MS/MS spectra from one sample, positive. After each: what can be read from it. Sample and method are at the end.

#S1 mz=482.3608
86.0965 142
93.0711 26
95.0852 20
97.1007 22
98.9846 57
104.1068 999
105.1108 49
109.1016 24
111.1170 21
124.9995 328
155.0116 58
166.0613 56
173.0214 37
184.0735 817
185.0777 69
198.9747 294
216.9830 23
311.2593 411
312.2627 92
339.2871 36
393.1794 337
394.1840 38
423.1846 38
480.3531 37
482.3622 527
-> Likely the lipid LPC O-16:0 (C24H52NO6P, [M+H]+). tR 6.8 min.
Assigned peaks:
  m/z 482.3622 C24H53NO6P+ precursor
  m/z 184.0735 C5H15NO4P+
  m/z 124.9995 C2H6O4P+
  m/z 104.1068 C5H14NO+
  m/z 98.9846 H4O4P+
  m/z 86.0965 C5H12N+

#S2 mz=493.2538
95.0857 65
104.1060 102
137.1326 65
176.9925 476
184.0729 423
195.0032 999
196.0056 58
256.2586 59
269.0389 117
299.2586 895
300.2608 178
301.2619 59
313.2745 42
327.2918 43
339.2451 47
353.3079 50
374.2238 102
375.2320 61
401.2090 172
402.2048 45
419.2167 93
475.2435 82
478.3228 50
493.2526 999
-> By mass alone: 137.1326 C10H17+, 95.0857 C7H11+. No confident formula. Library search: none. tR 6.8 min.

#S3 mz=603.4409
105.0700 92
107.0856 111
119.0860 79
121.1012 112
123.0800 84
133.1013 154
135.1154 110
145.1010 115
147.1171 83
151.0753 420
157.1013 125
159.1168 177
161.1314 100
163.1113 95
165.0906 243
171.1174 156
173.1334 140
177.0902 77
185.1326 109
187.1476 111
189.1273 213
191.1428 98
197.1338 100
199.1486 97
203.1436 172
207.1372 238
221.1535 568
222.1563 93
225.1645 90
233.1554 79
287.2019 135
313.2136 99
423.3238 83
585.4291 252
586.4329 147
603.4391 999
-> Ion formula probably C40H59O4+. tR 7.0 min.
Assigned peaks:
  m/z 603.4391 C40H59O4+ precursor
  m/z 585.4291 C40H57O3+
  m/z 225.1645 C17H21+
  m/z 221.1535 C14H21O2+
  m/z 207.1372 C13H19O2+
  m/z 203.1436 C14H19O+
  m/z 199.1486 C15H19+
  m/z 191.1428 C13H19O+
  m/z 189.1273 C13H17O+
  m/z 187.1476 C14H19+
  m/z 185.1326 C14H17+
  m/z 177.0902 C11H13O2+
  m/z 173.1334 C13H17+
  m/z 171.1174 C13H15+
  m/z 165.0906 C10H13O2+
  m/z 163.1113 C11H15O+
  m/z 159.1168 C12H15+
  m/z 157.1013 C12H13+
  m/z 151.0753 C9H11O2+
  m/z 147.1171 C11H15+
  m/z 145.1010 C11H13+
  m/z 133.1013 C10H13+
  m/z 123.0800 C8H11O+
  m/z 121.1012 C9H13+
  m/z 119.0860 C9H11+
  m/z 107.0856 C8H11+
  m/z 105.0700 C8H9+

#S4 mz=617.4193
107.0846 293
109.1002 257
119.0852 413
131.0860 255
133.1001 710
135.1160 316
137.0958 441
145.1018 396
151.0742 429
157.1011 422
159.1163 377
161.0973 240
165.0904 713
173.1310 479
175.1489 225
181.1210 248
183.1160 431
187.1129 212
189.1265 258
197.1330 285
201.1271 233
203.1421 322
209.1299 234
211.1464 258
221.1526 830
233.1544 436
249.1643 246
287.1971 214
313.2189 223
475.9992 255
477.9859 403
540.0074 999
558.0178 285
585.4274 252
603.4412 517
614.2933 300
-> By mass alone: 159.1163 C12H15+, 157.1011 C12H13+, 145.1018 C11H13+, 137.0958 C9H13O+, 131.0860 C10H11+, 119.0852 C9H11+. No confident formula. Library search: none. tR 7.0 min.

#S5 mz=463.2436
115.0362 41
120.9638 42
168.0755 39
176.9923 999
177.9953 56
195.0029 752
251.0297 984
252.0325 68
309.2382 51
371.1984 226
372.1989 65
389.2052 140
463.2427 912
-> Tentatively the lipid LPG O-14:1 (C20H41O8P, [M+Na]+). tR 6.8 min.
Assigned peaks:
  m/z 463.2427 C20H41NaO8P+ precursor
  m/z 389.2052 C17H35NaO6P+
  m/z 371.1984 C19H32O5P+
  m/z 251.0297 C6H13NaO7P+
  m/z 195.0029 C3H9NaO6P+
  m/z 176.9923 C3H7NaO5P+
  m/z 115.0362 C3H8NaO3+

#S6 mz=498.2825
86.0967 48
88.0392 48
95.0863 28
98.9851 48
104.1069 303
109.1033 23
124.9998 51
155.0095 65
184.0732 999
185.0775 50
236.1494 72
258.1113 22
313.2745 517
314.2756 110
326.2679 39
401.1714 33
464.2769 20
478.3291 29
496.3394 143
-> Tentatively the lipid LPS 16:0 (C22H44NO9P, [M+H]+). tR 6.7 min.
Assigned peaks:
  m/z 313.2745 C19H37O3+
  m/z 236.1494 C10H22NO5+
  m/z 184.0732 C5H15NO4P+
  m/z 155.0095 C3H8O5P+
  m/z 124.9998 C2H6O4P+
  m/z 104.1069 C5H14NO+
  m/z 98.9851 H4O4P+
  m/z 88.0392 C3H6NO2+
  m/z 86.0967 C5H12N+

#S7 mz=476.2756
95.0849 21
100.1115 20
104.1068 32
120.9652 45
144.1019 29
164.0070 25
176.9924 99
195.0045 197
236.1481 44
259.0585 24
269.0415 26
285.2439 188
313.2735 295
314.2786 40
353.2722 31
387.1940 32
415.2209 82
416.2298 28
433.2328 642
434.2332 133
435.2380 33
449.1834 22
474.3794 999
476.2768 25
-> Ion formula C21H44NNaO7P+; adduct and structure open. tR 6.5 min.

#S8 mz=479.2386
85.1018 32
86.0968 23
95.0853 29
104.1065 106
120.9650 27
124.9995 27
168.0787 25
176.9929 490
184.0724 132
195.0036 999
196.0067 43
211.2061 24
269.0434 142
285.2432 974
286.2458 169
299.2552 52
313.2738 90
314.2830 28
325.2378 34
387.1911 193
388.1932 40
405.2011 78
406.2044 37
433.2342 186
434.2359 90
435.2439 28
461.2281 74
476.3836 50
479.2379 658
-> Tentatively the lipid LPG 14:0 (C20H41O9P, [M+Na]+). tR 6.5 min.
Assigned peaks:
  m/z 479.2379 C20H41NaO9P+ precursor
  m/z 461.2281 C20H39NaO8P+
  m/z 433.2342 C19H39NaO7P+
  m/z 405.2011 C17H35NaO7P+
  m/z 387.1911 C17H33NaO6P+
  m/z 313.2738 C19H37O3+
  m/z 285.2432 C17H33O3+
  m/z 195.0036 C3H9NaO6P+
  m/z 184.0724 C9H12O4+•
  m/z 176.9929 C3H7NaO5P+

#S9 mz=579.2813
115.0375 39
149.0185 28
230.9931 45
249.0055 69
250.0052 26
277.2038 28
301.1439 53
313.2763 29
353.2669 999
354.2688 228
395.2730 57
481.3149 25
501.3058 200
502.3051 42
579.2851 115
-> Likely the lipid SQMG 16:0 (C25H48O11S, [M+Na]+). tR 7.2 min.
Assigned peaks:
  m/z 579.2851 C25H48NaO11S+ precursor
  m/z 353.2669 C19H38NaO4+
  m/z 249.0055 C8H9O7S+

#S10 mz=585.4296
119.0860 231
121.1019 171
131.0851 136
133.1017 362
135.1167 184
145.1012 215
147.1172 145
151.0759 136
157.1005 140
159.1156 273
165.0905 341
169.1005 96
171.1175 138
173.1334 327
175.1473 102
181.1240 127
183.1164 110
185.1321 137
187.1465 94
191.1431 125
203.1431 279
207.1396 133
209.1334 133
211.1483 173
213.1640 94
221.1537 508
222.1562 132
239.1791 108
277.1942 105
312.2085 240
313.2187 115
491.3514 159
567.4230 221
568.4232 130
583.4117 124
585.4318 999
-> Likely formula C40H56O3 ([M+H]+, ion C40H57O3+). tR 7.0 min.
Ranked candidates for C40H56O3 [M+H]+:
  Antheraxanthin, CC(C=CC=C(C)C=CC1=C(C)CC(O)CC1(C)C)=CC=CC=C(C)C=CC=C(C)C=CC12OC1(C)CC(O)CC2(C)C 16%
  capsanthin, CC(C=CC=C(C)C=CC(=O)C1(C)CC(O)CC1(C)C)=CC=CC=C(C)C=CC=C(C)C=CC1=C(C)CC(O)CC1(C)C 8%
  other 76%
Assigned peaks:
  m/z 585.4318 C40H57O3+ precursor
  m/z 491.3514 C33H47O3+
  m/z 312.2085 C21H28O2+•
  m/z 277.1942 C21H25+
  m/z 239.1791 C18H23+
  m/z 221.1537 C14H21O2+
  m/z 213.1640 C16H21+
  m/z 211.1483 C16H19+
  m/z 209.1334 C16H17+
  m/z 203.1431 C14H19O+
  m/z 191.1431 C13H19O+
  m/z 185.1321 C14H17+
  m/z 183.1164 C14H15+
  m/z 175.1473 C13H19+
  m/z 173.1334 C13H17+
  m/z 171.1175 C13H15+
  m/z 169.1005 C13H13+
  m/z 165.0905 C10H13O2+
  m/z 157.1005 C12H13+
  m/z 151.0759 C9H11O2+
  m/z 147.1172 C11H15+
  m/z 145.1012 C11H13+
  m/z 135.1167 C10H15+
  m/z 133.1017 C10H13+
  m/z 131.0851 C10H11+
  m/z 121.1019 C9H13+
  m/z 119.0860 C9H11+

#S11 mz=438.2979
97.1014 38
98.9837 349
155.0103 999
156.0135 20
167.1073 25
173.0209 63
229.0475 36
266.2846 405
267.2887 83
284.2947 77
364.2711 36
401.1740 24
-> Tentatively the lipid LPE O-16:1 (C21H44NO6P, [M+H]+). tR 6.7 min.
Assigned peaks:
  m/z 284.2947 C18H38NO+
  m/z 266.2846 C18H36N+
  m/z 173.0209 C3H10O6P+
  m/z 155.0103 C3H8O5P+
  m/z 98.9837 H4O4P+

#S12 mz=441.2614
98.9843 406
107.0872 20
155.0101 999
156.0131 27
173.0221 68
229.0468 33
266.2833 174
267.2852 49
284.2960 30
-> Tentatively the lipid LPG O-14:1 (C20H41O8P, [M+H]+). tR 6.7 min.
Assigned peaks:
  m/z 155.0101 C3H8O5P+
  m/z 98.9843 H4O4P+

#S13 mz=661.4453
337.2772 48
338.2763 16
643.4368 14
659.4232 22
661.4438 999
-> Ion formula probably C40H62NaO6+. A better scan would help confirm this. tR 7.0 min.

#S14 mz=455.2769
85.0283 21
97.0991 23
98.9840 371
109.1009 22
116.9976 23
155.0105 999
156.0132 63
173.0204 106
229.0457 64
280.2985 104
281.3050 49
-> Tentatively the lipid LPG O-15:1 (C21H43O8P, [M+H]+). tR 7.1 min.
Assigned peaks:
  m/z 173.0204 C3H10O6P+
  m/z 155.0105 C3H8O5P+
  m/z 98.9840 H4O4P+

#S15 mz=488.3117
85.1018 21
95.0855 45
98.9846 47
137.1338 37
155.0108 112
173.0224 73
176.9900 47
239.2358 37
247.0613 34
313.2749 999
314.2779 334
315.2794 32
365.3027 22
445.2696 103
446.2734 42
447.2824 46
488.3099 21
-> Tentatively the lipid LPE O-18:1 (C23H48NO6P, [M+Na]+). A better scan would help confirm this. tR 7.4 min.
Assigned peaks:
  m/z 488.3099 C23H48NNaO6P+ precursor
  m/z 445.2696 C21H43NaO6P+
  m/z 313.2749 C19H37O3+
  m/z 95.0855 C7H11+

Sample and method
Species: Kyphosus
Instrument: maXis
Run details: gut section: hindgut 1; material: gut digesta; extract: 50% MeOH/H2O; method: polar C18, ESI positive, DDA, maXis HD
Study: Fishgut Samples from Kona June 2019
Keywords: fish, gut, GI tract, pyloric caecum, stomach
